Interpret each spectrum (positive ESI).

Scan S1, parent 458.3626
81.0707   201 (C6H9+), 95.0858   135 (C7H11+), 109.1013   114 (C8H13+), 123.1162   106, 135.1176   97, 137.1322   220 (C10H17+)
139.0391   96 (C7H7O3+), 149.1305   133, 165.0904   969 (C10H13O2+), 166.0923   116, 205.1210   225 (C13H17O2+), 205.1937   142 (C15H25+)
231.1379   289 (C15H19O2+), 273.1834   171 (C18H25O2+), 287.1976   86, 341.2453   143 (C23H33O2+), 423.3251   999 (C29H43O2+ (loss of H2O + NH3)), 424.3265   368
Result: C29H48NO3+; most likely C29H44O3 as [M+NH4]+. No structure assigned. (p = 0.78). It comes off at 12.7 min.
Chance of each structure for C29H44O3 [M+NH4]+: Vatiquinone, CC(C)=CCCC(C)=CCCC(C)=CCCC(C)(O)CCC1=C(C)C(=O)C(C)=C(C)C1=O, p=0.16; CC(C)=CCCC(C)=CCCC(C)=CCCC1(C)CCc2c(CO)c(O)c(C)c(C)c2O1, p=0.07; 13'-hydroxy-alpha-tocotrienol, CC(=CCCC(C)=CCCC(C)=CCCC1(C)CCc2c(C)c(O)c(C)c(C)c2O1)CO, p=0.03; something else, p=0.74

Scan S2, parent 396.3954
137.0600   70, 163.1491   53, 177.0898   41, 321.3109   191, 338.3406   999 (C22H44NO+ (loss of C2H6N2)), 339.3433   128
Result: Tentative composition C24H50N3O+. Another ion of the same compound would help confirm this. (p = 0.76). It comes off at 12.8 min.

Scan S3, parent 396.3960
137.0595   90, 163.1468   68, 303.3039   52 (C22H39+ (loss of C2H11N3O)), 321.3137   161 (C22H41O+ (loss of C2H9N3)), 338.3408   999 (C22H44NO+ (loss of C2H6N2)), 339.3440   152
Result: Tentative composition C24H50N3O+. Another ion of the same compound would help confirm this. (p = 0.76). It comes off at 12.8 min.

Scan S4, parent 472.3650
153.0544   849 (C8H9O3+), 154.0562   76, 171.0648   775 (C8H11O4+), 172.0665   70, 283.1892   999 (C16H27O4+), 284.1924   211
395.3139   58 (C24H43O4+ (loss of C2H7NO2)), 455.3345   134 (C26H47O6+ (loss of NH3)), 456.3372   42
Result: C26H50NO6+; most likely C26H46O6 as [M+NH4]+. No structure assigned. (p = 0.73). It comes off at 12.9 min.

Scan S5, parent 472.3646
153.0546   845 (C8H9O3+), 154.0572   55, 171.0648   656 (C8H11O4+), 172.0671   55, 283.1893   999 (C16H27O4+), 284.1921   183
325.1992   48, 395.3137   65 (C24H43O4+ (loss of C2H7NO2)), 455.3341   150 (C26H47O6+ (loss of NH3)), 456.3378   44
Result: C26H50NO6+; most likely C26H46O6 as [M+NH4]+. No structure assigned. (p = 0.73). It comes off at 12.9 min.

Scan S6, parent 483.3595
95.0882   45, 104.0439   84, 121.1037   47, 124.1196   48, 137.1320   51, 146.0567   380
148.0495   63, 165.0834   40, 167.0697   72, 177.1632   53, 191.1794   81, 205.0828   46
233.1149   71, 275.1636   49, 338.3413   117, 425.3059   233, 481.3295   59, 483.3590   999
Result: Tentative composition C30H47N2O3+. It comes off at 12.9 min.

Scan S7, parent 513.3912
81.0708   135 (C6H9+), 88.0739   104, 95.0842   89, 109.1015   214 (C8H13+), 135.1160   117, 137.1285   116
141.0533   115 (C7H9O3+), 149.1315   99, 163.1477   93, 167.0696   561 (C9H11O3+), 205.1920   89 (C10H25N2O2+), 233.1147   203
247.1266   95, 253.1065   285 (C13H17O5+), 259.2366   121 (C14H31N2O2+), 275.1571   150, 425.3033   999 (C23H41N2O5+ (loss of C5H12O)), 426.3040   379
Result: Tentative composition C28H53N2O6+. Another ion of the same compound would help confirm this. (p = 0.67). It comes off at 12.9 min.

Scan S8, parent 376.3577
81.0706   366 (C6H9+), 95.0856   686 (C7H11+), 107.0857   472 (C8H11+), 109.1017   999 (C8H13+), 121.1010   742, 123.1168   701
135.1166   688, 137.1322   568 (C10H17+), 147.1165   390 (C11H15+), 149.1317   965, 161.1318   543 (C12H17+), 163.1479   623
175.1482   350 (C13H19+), 189.1630   682 (C14H21+), 191.1786   480 (C14H23+), 203.1793   368 (C15H23+), 217.1950   761 (C16H25+), 341.3189   672 (C25H41+ (loss of H2O + NH3))
Result: C25H46NO+; most likely C25H42O as [M+NH4]+. No structure assigned. Class: Prenol lipids. (p = 0.87). It comes off at 12.9 min.

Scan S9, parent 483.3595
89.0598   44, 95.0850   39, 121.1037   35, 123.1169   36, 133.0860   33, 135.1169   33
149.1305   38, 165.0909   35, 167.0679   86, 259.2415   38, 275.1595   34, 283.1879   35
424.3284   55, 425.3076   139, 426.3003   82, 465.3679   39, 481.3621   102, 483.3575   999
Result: Small ions: 95.0850 C7H11+, 89.0598 C4H9O2+. It comes off at 12.9 min.

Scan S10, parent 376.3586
81.0713   443, 95.0858   767 (C7H11+), 107.0860   468 (C8H11+), 109.1009   924 (C8H13+), 121.1008   711, 123.1166   797
135.1165   829, 137.1328   566 (C10H17+), 147.1170   521 (C11H15+), 149.1324   999, 161.1321   665 (C12H17+), 163.1479   651
177.1639   420 (C13H21+), 189.1632   765 (C14H21+), 191.1776   531, 203.1792   416 (C15H23+), 217.1943   968 (C16H25+), 341.3186   866 (C25H41+ (loss of H2O + NH3))
Result: C25H46NO+; most likely C25H42O as [M+NH4]+. No structure assigned. Class: Prenol lipids. (p = 0.87). It comes off at 12.9 min.

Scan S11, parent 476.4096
95.0857   84 (C7H11+), 99.0804   128 (C6H11O+), 137.1324   66 (C10H17+), 167.1428   122 (C11H19O+), 177.1648   100 (C13H21+), 191.1803   184 (C14H23+)
205.1945   154 (C15H25+), 241.1806   106 (C14H25O3+), 281.2128   85 (C17H29O3+), 311.2311   70, 345.3104   145, 423.3590   102 (C30H47O+ (loss of 2 H2O + NH3))
441.3718   228 (C30H49O2+ (loss of H2O + NH3)), 442.3789   69, 459.3808   999 (C30H51O3+ (loss of NH3)), 460.3873   397 (C30H52O3+•), 461.3864   85, 476.4084   171 (C30H54NO3+ (precursor))
Result: Tentative composition C30H54NO3+. (p = 0.81). It comes off at 13.0 min.

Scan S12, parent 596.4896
85.0299   358, 127.0386   205 (C6H7O3+), 135.1164   175, 137.1306   146, 145.0491   637 (C6H9O4+), 149.1316   192
151.1472   164 (C11H19+), 163.0601   488 (C6H11O5+), 163.1479   173, 165.1621   176, 177.1622   162, 191.1773   169
205.1964   169 (C15H25+), 245.2242   195, 287.2732   235 (C21H35+), 301.2885   180 (C22H37+), 399.3974   999 (C29H51+), 400.4010   287
Result: Tentatively CCC(CCC(C)C1CCC2C3CCC4CC(OC5OC(CO)C(O)C(O)C5O)CCC4(C)C3CCC12C)C(C)C or a related isomer (C35H62O6, [M+NH4]+). (p = 0.51). It comes off at 13.0 min.
Chance of each structure for C35H62O6 [M+NH4]+: CCC(CCC(C)C1CCC2C3CCC4CC(OC5OC(CO)C(O)C(O)C5O)CCC4(C)C3CCC12C)C(C)C, p=0.20; something else, p=0.80

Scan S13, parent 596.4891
85.0296   350, 127.0384   218 (C6H7O3+), 135.1163   137, 145.0490   762 (C6H9O4+), 149.1326   274, 151.1470   132 (C11H19+)
163.0590   568 (C6H11O5+), 163.1476   157, 165.1638   178 (C12H21+), 177.1634   152 (C13H21+), 191.1781   161 (C14H23+), 205.1948   209 (C15H25+)
219.2091   170 (C16H27+), 245.2249   211 (C18H29+), 287.2727   215 (C21H35+), 301.2871   134 (C22H37+), 399.3982   999 (C29H51+), 400.4009   318
Result: Tentatively CCC(CCC(C)C1CCC2C3CCC4CC(OC5OC(CO)C(O)C(O)C5O)CCC4(C)C3CCC12C)C(C)C or a related isomer (C35H62O6, [M+NH4]+). Class: Steroids and steroid derivatives. (p = 0.51). It comes off at 13.1 min.
Chance of each structure for C35H62O6 [M+NH4]+: CCC(CCC(C)C1CCC2C3CCC4CC(OC5OC(CO)C(O)C(O)C5O)CCC4(C)C3CCC12C)C(C)C, p=0.20; something else, p=0.80

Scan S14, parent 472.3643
153.0548   225 (C8H9O3+), 171.0652   999 (C8H11O4+), 172.0681   91, 283.1895   197 (C16H27O4+), 395.3148   84 (C24H43O4+ (loss of C2H7NO2))
Result: Tentative composition C26H50NO6+. (p = 0.69). It comes off at 13.1 min.

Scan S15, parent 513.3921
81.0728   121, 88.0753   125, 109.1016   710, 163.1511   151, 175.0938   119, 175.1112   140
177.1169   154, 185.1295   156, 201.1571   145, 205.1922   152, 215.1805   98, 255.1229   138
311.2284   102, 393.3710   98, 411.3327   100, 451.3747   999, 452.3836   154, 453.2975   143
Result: Small ions: 109.1016 C8H13+, 88.0753 C4H10NO+. It comes off at 13.2 min.

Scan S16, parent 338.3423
83.0870   107, 95.0878   72, 97.1007   44 (C7H13+), 100.0763   75 (C5H10NO+), 111.0823   44, 114.0903   79 (C6H12NO+)
128.1067   62 (C7H14NO+), 135.1182   47, 139.1134   77, 165.1633   65 (C12H21+), 184.1715   46, 198.1871   67
226.2142   61, 240.2332   83 (C15H30NO+ (loss of C7H14)), 254.2425   43, 303.3024   167 (C22H39+ (loss of H2O + NH3)), 321.3145   320 (C22H41O+ (loss of NH3)), 338.3408   999 (C22H44NO+ (precursor))
Result: A weak lead: FA 22:1 amide, C22H43NO, [M+H]+. A better scan would help confirm this. (p = 0.65). It comes off at 13.2 min.

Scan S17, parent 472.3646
153.0549   235 (C8H9O3+), 171.0653   999 (C8H11O4+), 172.0681   107, 283.1893   188 (C16H27O4+), 395.3142   70 (C24H43O4+ (loss of C2H7NO2))
Result: Tentative composition C26H50NO6+. (p = 0.69). It comes off at 13.2 min.

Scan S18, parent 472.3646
153.0548   238 (C8H9O3+), 171.0654   999 (C8H11O4+), 172.0685   113, 283.1890   203 (C16H27O4+), 395.3142   100 (C24H43O4+ (loss of C2H7NO2))
Result: Tentative composition C26H50NO6+. (p = 0.69). It comes off at 13.2 min.

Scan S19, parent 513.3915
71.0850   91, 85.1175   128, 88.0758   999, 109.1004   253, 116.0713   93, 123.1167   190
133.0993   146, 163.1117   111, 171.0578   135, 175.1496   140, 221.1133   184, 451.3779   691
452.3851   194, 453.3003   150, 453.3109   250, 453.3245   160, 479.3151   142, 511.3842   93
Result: Small ions: 116.0713 C5H10NO2+, 109.1004 C8H13+, 88.0758 C4H10NO+, 71.0850 C5H11+. It comes off at 13.2 min.

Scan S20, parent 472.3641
153.0547   252 (C8H9O3+), 171.0655   999 (C8H11O4+), 172.0688   108, 189.0746   43 (C8H13O5+), 283.1894   194 (C16H27O4+), 395.3133   92 (C24H43O4+ (loss of C2H7NO2))
Result: Tentative composition C26H50NO6+. (p = 0.69). It comes off at 13.2 min.

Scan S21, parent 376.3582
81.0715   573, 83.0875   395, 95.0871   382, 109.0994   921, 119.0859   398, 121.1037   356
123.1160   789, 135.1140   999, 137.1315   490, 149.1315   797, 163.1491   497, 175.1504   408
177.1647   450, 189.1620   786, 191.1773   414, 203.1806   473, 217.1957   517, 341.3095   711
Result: Small ions: 119.0859 C9H11+. It comes off at 13.3 min.

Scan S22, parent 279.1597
105.0694   75 (C8H9+), 149.0234   999 (C8H5O3+), 150.0270   89, 167.0322   85, 233.1298   124
Result: C16H23O4+; most likely C16H22O4 as [M+H]+. No structure assigned. Class: Benzene and substituted derivatives. (p = 0.99). It comes off at 13.3 min.
Chance of each structure for C16H22O4 [M+H]+: Dibutyl phthalate, CCCCOC(=O)c1ccccc1C(=O)OCCCC, p=0.30; Diisobutyl phthalate, CC(C)COC(=O)c1ccccc1C(=O)OCC(C)C, p=0.11; something else, p=0.59

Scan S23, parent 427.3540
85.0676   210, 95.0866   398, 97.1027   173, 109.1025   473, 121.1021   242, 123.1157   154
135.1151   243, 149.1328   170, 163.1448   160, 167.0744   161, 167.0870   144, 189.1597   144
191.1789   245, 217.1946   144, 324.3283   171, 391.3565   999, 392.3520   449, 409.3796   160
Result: Tentative composition C29H47O2+. A better scan would help confirm this. It comes off at 13.4 min.

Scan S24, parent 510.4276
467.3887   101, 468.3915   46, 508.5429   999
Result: Tentative composition C29H56N3O4+. Another ion of the same compound would help confirm this. Some main peaks are unassigned, so the spectrum may be mixed. It comes off at 13.5 min.

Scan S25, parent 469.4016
113.1322   64 (C8H17+), 164.1080   45 (C10H14NO+), 182.1169   50 (C10H16NO2+), 208.0957   69 (C11H14NO3+), 210.1126   999 (C11H16NO3+), 211.1148   107
228.1230   896 (C11H18NO4+), 229.1253   131, 322.2367   180, 323.2392   42, 340.2472   221 (C19H34NO4+), 452.3731   219 (C27H50NO4+ (loss of NH3))
453.3788   65, 467.3840   109
Result: C27H53N2O4+; most likely C27H49NO4 as [M+NH4]+. No structure assigned. A better scan would help confirm this. (p = 0.70). It comes off at 13.5 min.

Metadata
Source given for the study: eudicotyledons
Instrument: Maxis II q-TOF
Study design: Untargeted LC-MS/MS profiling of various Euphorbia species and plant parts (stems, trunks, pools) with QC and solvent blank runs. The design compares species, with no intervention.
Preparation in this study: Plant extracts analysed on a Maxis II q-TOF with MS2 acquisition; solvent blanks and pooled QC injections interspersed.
Material: stem
Dataset: Various plant parts
Repository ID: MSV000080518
